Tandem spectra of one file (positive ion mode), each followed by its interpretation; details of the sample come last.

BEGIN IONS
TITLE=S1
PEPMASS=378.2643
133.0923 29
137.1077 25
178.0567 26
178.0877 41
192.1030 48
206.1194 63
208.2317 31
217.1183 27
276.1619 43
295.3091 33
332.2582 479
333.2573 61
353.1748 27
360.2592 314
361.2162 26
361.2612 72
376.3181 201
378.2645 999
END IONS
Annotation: Composition C22H36NO4+; not identified further. tR 434 s.

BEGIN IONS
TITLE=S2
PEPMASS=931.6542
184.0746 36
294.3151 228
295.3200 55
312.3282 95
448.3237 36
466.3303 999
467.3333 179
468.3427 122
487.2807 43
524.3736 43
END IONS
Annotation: Ion formula probably C46H97N2O12P2+. Confidence 0.80. tR 407 s.
Annotated peaks: 524.3736 C26H55NO7P+ | 312.3282 C20H42NO+ | 294.3151 C20H40N+

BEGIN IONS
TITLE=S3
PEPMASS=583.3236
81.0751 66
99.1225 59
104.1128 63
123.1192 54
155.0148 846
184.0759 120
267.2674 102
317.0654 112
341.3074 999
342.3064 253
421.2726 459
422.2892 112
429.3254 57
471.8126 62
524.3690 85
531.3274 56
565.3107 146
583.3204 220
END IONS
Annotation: Likely the lipid LPI 18:0 (C27H53O12P, [M+H-H2O]+). Confidence 0.78. tR 413 s.
Annotated peaks: 429.3254 C24H45O6+ | 421.2726 C21H42O6P+ | 341.3074 C21H41O3+ | 267.2674 C18H35O+

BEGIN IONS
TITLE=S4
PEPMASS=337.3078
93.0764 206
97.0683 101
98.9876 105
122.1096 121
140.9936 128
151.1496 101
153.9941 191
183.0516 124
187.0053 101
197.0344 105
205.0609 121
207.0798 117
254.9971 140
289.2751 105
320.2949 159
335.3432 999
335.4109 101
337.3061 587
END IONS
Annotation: No annotation. tR 427 s.

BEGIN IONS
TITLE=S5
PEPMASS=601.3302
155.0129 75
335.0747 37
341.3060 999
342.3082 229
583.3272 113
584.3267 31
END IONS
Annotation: Likely the lipid LPI 18:0 (C27H53O12P, [M+H]+). Confidence 0.79. tR 414 s.
Annotated peaks: 583.3272 C27H52O11P+ | 341.3060 C21H41O3+

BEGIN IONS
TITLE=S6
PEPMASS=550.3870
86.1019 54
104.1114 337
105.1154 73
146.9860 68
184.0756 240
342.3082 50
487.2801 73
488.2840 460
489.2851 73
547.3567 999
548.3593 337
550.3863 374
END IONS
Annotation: Composition C28H57NO7P+; not identified further. This ion alone may not settle the call. Some main peaks are unassigned, so the spectrum may be mixed. tR 418 s.

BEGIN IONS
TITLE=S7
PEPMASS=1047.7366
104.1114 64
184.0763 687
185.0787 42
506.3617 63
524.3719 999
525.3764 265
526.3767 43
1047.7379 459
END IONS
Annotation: Ion formula probably C52H109N2O14P2+. Some main peaks are unassigned, so the spectrum may be mixed. tR 402 s.

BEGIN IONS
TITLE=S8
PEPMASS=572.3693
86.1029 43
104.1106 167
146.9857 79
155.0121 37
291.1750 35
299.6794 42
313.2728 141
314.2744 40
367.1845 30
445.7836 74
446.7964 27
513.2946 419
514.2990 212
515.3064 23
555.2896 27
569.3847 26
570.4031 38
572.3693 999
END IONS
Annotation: Tentatively the lipid LPC 20:1 (C28H56NO7P, [M+Na]+). Confidence 0.56. tR 419 s.
Annotated peaks: 572.3693 precursor | 513.2946 C25H47NaO7P+ | 367.1845 C14H33NaO7P+ | 313.2728 C19H37O3+ | 146.9857 C4H4O4P+

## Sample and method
Organism: Homo sapiens
MS platform: impact
Preparation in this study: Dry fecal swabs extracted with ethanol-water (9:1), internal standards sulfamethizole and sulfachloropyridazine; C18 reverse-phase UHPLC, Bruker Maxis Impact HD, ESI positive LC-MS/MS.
Material: feces
Extract: ethanol-water (9:1)
Clinical group: healthy
Time: day 2
Method: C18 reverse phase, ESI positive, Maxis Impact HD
Title: Malawi Legume Study
